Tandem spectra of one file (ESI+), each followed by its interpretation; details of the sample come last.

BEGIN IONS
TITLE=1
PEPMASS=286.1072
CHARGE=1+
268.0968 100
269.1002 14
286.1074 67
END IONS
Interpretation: Likely Coumarin 343, O=C(O)c1cc2cc3c4c(c2oc1=O)CCCN4CCC3 (C16H15NO4, [M+H]+). Class: Coumarins and derivatives. Retention time: 394 s.
Structure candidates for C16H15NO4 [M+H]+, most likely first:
- 81% Coumarin 343, O=C(O)c1cc2cc3c4c(c2oc1=O)CCCN4CCC3
- 19% other
Peak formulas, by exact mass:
- 268.0968: C16H14NO3+ (loss of H2O)
- 286.1074: C16H16NO4+ (precursor)

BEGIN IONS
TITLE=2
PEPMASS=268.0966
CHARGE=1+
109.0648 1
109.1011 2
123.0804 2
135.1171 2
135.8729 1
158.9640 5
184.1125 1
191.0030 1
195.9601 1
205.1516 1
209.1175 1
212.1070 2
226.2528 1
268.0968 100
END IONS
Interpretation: Best ion formula, uncertain: C16H14NO3+. A better scan would help confirm this. Retention time: 395 s.

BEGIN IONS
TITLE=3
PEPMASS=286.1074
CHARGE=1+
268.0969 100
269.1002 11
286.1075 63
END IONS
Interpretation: Likely Coumarin 343, O=C(O)c1cc2cc3c4c(c2oc1=O)CCCN4CCC3 (C16H15NO4, [M+H]+). Retention time: 399 s.
Structure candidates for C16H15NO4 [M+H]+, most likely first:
- 81% Coumarin 343, O=C(O)c1cc2cc3c4c(c2oc1=O)CCCN4CCC3
- 19% other
Peak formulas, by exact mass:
- 268.0969: C16H14NO3+ (loss of H2O)
- 286.1075: C16H16NO4+ (precursor)

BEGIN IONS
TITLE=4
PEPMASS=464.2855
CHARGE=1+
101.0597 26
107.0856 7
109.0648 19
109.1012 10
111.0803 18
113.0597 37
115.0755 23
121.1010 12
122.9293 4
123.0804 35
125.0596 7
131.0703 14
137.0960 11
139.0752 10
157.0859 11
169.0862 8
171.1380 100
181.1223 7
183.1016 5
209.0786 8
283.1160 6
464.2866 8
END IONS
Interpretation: Candidate ion formulas, none certain: C22H42NO9+ (score 0.83, explains 93%). Top candidate: [M+NH4]+ of C22H38O9. Under C22H42NO9+: peaks explained: 183.1016 C10H15O3+, 181.1223 C11H17O2+, 171.1380 C10H19O2+, 169.0862 C9H13O3+, 157.0859 C8H13O3+, 139.0752 C8H11O2+, 137.0960 C9H13O+, 131.0703 C6H11O3+, 125.0596 C7H9O2+, 121.1010 C9H13+, 115.0755 C6H11O2+, 113.0597 C6H9O2+, 111.0803 C7H11O+, 109.1012 C8H13+, 109.0648 C7H9O+, 107.0856 C8H11+, 101.0597 C5H9O2+. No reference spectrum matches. Retention time: 498 s.

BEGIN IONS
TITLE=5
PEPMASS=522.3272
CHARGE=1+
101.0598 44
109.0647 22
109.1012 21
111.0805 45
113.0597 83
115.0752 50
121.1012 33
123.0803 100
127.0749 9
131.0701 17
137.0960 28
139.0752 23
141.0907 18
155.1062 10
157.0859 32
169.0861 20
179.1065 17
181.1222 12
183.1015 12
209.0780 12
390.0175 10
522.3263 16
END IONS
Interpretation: Best ion formula, uncertain: C25H48NO10+. Retention time: 508 s.
Peak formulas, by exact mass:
- 101.0598: C5H9O2+
- 109.0647: C7H9O+
- 109.1012: C8H13+
- 111.0805: C7H11O+
- 113.0597: C6H9O2+
- 115.0752: C6H11O2+
- 121.1012: C9H13+
- 127.0749: C7H11O2+
- 131.0701: C6H11O3+
- 137.0960: C9H13O+
- 139.0752: C8H11O2+
- 141.0907: C8H13O2+
- 155.1062: C9H15O2+
- 157.0859: C8H13O3+
- 169.0861: C9H13O3+
- 179.1065: C11H15O2+
- 181.1222: C11H17O2+
- 183.1015: C10H15O3+
- 522.3263: C25H48NO10+ (precursor)

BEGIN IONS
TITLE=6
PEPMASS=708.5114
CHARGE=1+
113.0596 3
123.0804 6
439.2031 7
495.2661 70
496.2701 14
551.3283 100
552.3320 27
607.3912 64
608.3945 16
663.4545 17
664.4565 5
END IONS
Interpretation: Losses from the precursor: C2H7N to 663.4545. No formula scored well. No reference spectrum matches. Retention time: 513 s.

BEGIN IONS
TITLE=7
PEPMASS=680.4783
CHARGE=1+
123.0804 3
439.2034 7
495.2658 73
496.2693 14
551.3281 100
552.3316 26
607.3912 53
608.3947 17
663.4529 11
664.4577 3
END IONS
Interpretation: Likely Tris(2,4-di-tert-butylphenyl)phosphate, CC(C)(C)c1ccc(OP(=O)(Oc2ccc(C(C)(C)C)cc2C(C)(C)C)Oc2ccc(C(C)(C)C)cc2C(C)(C)C)c(C(C)(C)C)c1 (C42H63O4P, [M+NH4]+). Class: Organic phosphoric acids and derivatives. Retention time: 519 s.
Structure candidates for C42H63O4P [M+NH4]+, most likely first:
- 80% Tris(2,4-di-tert-butylphenyl)phosphate, CC(C)(C)c1ccc(OP(=O)(Oc2ccc(C(C)(C)C)cc2C(C)(C)C)Oc2ccc(C(C)(C)C)cc2C(C)(C)C)c(C(C)(C)C)c1
- 20% other
Peak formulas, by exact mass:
- 439.2034: C26H32O4P+
- 495.2658: C30H40O4P+
- 551.3281: C34H48O4P+
- 607.3912: C38H56O4P+ (loss of C4H11N)
- 663.4529: C42H64O4P+ (loss of NH3)

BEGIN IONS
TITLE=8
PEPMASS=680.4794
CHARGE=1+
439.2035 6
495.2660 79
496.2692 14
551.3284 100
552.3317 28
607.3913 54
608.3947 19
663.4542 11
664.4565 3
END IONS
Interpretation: Likely Tris(2,4-di-tert-butylphenyl)phosphate, CC(C)(C)c1ccc(OP(=O)(Oc2ccc(C(C)(C)C)cc2C(C)(C)C)Oc2ccc(C(C)(C)C)cc2C(C)(C)C)c(C(C)(C)C)c1 (C42H63O4P, [M+NH4]+). Class: Organic phosphoric acids and derivatives. Retention time: 522 s.
Structure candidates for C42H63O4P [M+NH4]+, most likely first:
- 80% Tris(2,4-di-tert-butylphenyl)phosphate, CC(C)(C)c1ccc(OP(=O)(Oc2ccc(C(C)(C)C)cc2C(C)(C)C)Oc2ccc(C(C)(C)C)cc2C(C)(C)C)c(C(C)(C)C)c1
- 20% other
Peak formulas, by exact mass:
- 439.2035: C26H32O4P+
- 495.2660: C30H40O4P+
- 551.3284: C34H48O4P+
- 607.3913: C38H56O4P+ (loss of C4H11N)
- 663.4542: C42H64O4P+ (loss of NH3)

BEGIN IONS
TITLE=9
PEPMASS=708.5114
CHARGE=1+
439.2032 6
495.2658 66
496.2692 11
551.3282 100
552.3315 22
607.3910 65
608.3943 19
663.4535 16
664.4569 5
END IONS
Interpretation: Losses from the precursor: C2H7N to 663.4535. Candidate ion formulas, none certain: C44H71NO4P+ (score 0.15, explains 69%). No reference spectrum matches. Retention time: 524 s.

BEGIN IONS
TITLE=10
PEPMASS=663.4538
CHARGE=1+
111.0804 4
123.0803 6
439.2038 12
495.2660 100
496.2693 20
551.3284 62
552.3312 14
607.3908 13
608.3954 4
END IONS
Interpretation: Likely Tris(2,4-di-tert-butylphenyl)phosphate, CC(C)(C)c1ccc(OP(=O)(Oc2ccc(C(C)(C)C)cc2C(C)(C)C)Oc2ccc(C(C)(C)C)cc2C(C)(C)C)c(C(C)(C)C)c1 (C42H63O4P, [M+H]+). Class: Organic phosphoric acids and derivatives. Retention time: 525 s.
Structure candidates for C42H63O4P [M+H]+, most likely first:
- 83% Tris(2,4-di-tert-butylphenyl)phosphate, CC(C)(C)c1ccc(OP(=O)(Oc2ccc(C(C)(C)C)cc2C(C)(C)C)Oc2ccc(C(C)(C)C)cc2C(C)(C)C)c(C(C)(C)C)c1
- 17% other
Peak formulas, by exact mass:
- 439.2038: C26H32O4P+
- 495.2660: C30H40O4P+
- 551.3284: C34H48O4P+
- 607.3908: C38H56O4P+ (loss of C4H8)

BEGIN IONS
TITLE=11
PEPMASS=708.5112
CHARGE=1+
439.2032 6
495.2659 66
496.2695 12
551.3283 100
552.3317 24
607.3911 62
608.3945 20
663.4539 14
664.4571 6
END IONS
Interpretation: Losses from the precursor: C2H7N to 663.4539. Candidate ion formulas, none certain: C44H71NO4P+ (score 0.14, explains 69%). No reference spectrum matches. Retention time: 529 s.

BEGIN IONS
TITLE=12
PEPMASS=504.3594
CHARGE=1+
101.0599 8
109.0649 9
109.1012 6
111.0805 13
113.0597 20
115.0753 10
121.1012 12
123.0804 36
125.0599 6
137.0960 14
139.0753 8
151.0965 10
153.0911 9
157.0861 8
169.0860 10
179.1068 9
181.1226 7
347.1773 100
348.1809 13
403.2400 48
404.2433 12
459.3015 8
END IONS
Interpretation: By mass alone: 157.0861 C8H13O3+, 137.0960 C9H13O+, 125.0599 C7H9O2+, 121.1012 C9H13+, 115.0753 C6H11O2+, 113.0597 C6H9O2+, 111.0805 C7H11O+, 109.1012 C8H13+, 109.0649 C7H9O+, 101.0599 C5H9O2+. No formula scored well. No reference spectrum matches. Retention time: 533 s.

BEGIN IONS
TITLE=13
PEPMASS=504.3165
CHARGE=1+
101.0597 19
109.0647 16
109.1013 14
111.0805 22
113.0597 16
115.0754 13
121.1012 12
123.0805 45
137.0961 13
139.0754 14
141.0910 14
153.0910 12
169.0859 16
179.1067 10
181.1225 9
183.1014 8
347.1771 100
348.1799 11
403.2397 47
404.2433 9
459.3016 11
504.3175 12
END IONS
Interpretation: By mass alone: 141.0910 C8H13O2+, 137.0961 C9H13O+, 121.1012 C9H13+, 115.0754 C6H11O2+, 113.0597 C6H9O2+, 111.0805 C7H11O+, 109.1013 C8H13+, 109.0647 C7H9O+, 101.0597 C5H9O2+. No formula scored well. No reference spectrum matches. Retention time: 535 s.

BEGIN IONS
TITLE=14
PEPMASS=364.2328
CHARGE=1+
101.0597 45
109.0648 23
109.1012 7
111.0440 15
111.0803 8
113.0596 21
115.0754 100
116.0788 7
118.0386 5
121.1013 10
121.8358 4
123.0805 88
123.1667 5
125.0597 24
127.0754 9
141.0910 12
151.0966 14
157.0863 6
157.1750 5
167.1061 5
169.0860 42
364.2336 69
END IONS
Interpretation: Candidate ion formulas, none certain: C17H34NO7+ (score 0.78, explains 86%). Under C17H34NO7+: fragments: 169.0860 C9H13O3+, 167.1061 C10H15O2+, 157.0863 C8H13O3+, 151.0966 C6H15O4+, 141.0910 C8H13O2+, 127.0754 C7H11O2+, 125.0597 C7H9O2+, 121.1013 C9H13+, 115.0754 C6H11O2+, 113.0596 C6H9O2+, 111.0803 C7H11O+, 111.0440 C6H7O2+, 109.1012 C8H13+, 109.0648 C7H9O+, 101.0597 C5H9O2+. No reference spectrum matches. Retention time: 537 s.

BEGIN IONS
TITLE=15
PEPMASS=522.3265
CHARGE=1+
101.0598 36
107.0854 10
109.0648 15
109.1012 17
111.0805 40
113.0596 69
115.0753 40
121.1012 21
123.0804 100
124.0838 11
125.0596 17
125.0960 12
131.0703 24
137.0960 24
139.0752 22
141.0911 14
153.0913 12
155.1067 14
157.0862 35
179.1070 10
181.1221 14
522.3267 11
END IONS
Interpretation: Best ion formula, uncertain: C25H48NO10+. Retention time: 546 s.
Peak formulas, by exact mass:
- 101.0598: C5H9O2+
- 107.0854: C8H11+
- 109.0648: C7H9O+
- 109.1012: C8H13+
- 111.0805: C7H11O+
- 113.0596: C6H9O2+
- 115.0753: C6H11O2+
- 121.1012: C9H13+
- 125.0596: C7H9O2+
- 125.0960: C8H13O+
- 131.0703: C6H11O3+
- 137.0960: C9H13O+
- 139.0752: C8H11O2+
- 141.0911: C8H13O2+
- 153.0913: C9H13O2+
- 155.1067: C9H15O2+
- 157.0862: C8H13O3+
- 179.1070: C11H15O2+
- 181.1221: C11H17O2+
- 522.3267: C25H48NO10+ (precursor)

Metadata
Mass spectrometer: Q Exactive
Run type: pooled QC
Method: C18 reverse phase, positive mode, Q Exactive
Dataset: Populus trees 153 microbial isolates
MassIVE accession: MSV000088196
